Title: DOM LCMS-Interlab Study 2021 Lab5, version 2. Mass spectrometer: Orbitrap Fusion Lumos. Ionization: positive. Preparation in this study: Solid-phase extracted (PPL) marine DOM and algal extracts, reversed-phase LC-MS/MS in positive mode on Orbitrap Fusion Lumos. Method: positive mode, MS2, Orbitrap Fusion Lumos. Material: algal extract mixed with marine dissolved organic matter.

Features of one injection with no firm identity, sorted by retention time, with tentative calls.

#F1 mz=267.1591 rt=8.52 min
69.0697; 0.417 C5H9+ | 81.0696; 0.714 C6H9+ | 93.0697; 0.442 C7H9+ | 95.0853; 0.536 C7H11+ | 97.0646; 0.399 C6H9O+ | 107.0853; 0.480 C8H11+ | 109.0646; 0.512 C7H9O+ | 109.1010; 0.424 C8H13+ | 119.0853; 0.537 C9H11+ | 121.1010; 0.423 C9H13+ | 123.0802; 0.595 C8H11O+ | 133.1010; 0.409 C10H13+ | 147.1165; 0.434 C11H15+ | 207.1015; 0.385 C12H15O3+ | 207.1167; 0.383 | 207.1378; 0.904 C13H19O2+ | 221.1320; 0.417 | 225.1272; 0.418 | 235.1327; 0.821 C14H19O3+ | 235.1520; 1.000 | 249.1482; 0.513 C15H21O3+ | 267.1586; 0.531 C15H23O4+ precursor
-> Ion formula C15H23O4+; adduct and structure open. (p = 1.00).
Ranked candidates for C15H24O5 [M+H-H2O]+: Dihydroartemisinin, CC1CCC2C(C)C(O)OC3OC4(C)CCC1C32OO4, p=0.12; other, p=0.88

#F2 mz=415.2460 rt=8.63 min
81.0696; 0.363 C6H9+ | 95.0853; 0.405 C7H11+ | 99.0437; 0.265 C5H7O2+ | 107.0853; 0.306 C8H11+ | 109.0646; 0.330 C7H9O+ | 109.1009; 0.409 C8H13+ | 111.0438; 0.481 C6H7O2+ | 119.0853; 0.407 C9H11+ | 121.1009; 0.268 C9H13+ | 123.0802; 0.298 C8H11O+ | 125.0959; 0.359 C8H13O+ | 143.0102; 0.284 C2H8O5P+ | 147.0802; 0.273 C10H11O+ | 199.0729; 0.380 C6H16O5P+ | 215.1275; 0.381 C11H19O4+ | 243.0992; 0.358 C8H20O6P+ | 271.2823; 0.417 | 337.1798; 0.266 | 355.1901; 0.320 | 397.2008; 0.595 | 397.2368; 0.462 | 415.2450; 1.000 C18H40O8P+ precursor
-> Best ion formula, uncertain: C18H40O8P+. This spectrum alone may not be enough to confirm it. (p = 0.55)

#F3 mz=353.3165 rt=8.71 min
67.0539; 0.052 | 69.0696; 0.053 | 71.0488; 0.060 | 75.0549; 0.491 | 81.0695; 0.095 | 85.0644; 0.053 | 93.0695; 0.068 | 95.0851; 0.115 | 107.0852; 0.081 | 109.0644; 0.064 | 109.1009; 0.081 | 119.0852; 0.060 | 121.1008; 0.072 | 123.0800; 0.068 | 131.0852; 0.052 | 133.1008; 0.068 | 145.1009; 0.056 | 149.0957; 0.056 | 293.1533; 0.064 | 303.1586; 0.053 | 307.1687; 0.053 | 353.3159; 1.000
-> Candidate ion formulas, none certain: C21H41N2O2+, score 0.56. If C21H41N2O2+: peaks explained: 149.0957 C10H13O+, 145.1009 C11H13+, 133.1008 C10H13+, 131.0852 C10H11+, 123.0800 C8H11O+, 121.1008 C9H13+, 119.0852 C9H11+, 109.1009 C8H13+, 109.0644 C7H9O+, 107.0852 C8H11+, 95.0851 C7H11+, 93.0695 C7H9+, 85.0644 C5H9O+, 81.0695 C6H9+, 75.0549 C2H7N2O+, 71.0488 C4H7O+, 69.0696 C5H9+, 67.0539 C5H7+.
